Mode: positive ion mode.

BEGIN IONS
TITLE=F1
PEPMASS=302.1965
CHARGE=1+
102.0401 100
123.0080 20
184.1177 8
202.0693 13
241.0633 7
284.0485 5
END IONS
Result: Ion formula C15H28NO5+; adduct and structure open. This scan alone may not settle the call. Much of the strong signal is not assigned to this ion. Elutes at 2.4 min.

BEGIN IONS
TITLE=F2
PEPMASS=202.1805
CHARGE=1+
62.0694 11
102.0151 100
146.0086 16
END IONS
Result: Best ion formula, uncertain: C11H24NO2+. Much of the strong signal is not assigned to this ion. Elutes at 2.6 min.

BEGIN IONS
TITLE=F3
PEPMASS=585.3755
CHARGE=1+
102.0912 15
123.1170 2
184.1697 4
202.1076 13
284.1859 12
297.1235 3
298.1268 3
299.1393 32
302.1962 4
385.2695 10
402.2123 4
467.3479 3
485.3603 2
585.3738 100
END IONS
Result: Small ions: 123.1170 C9H15+, 102.0912 C5H12NO+. Candidate ion formulas, none certain: C30H53N2O9+ 0.12. Elutes at 2.6 min.

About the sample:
Organism or sample type: Homo sapiens
Instrument: LTQ Velos ETD
Preparation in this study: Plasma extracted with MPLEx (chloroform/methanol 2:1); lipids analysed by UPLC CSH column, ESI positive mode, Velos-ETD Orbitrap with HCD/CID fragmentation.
Method: LC-MS/MS lipidomics, positive mode
Material: blood plasma
Clinical group: undiagnosed disease network participant (proband or relative)
Project: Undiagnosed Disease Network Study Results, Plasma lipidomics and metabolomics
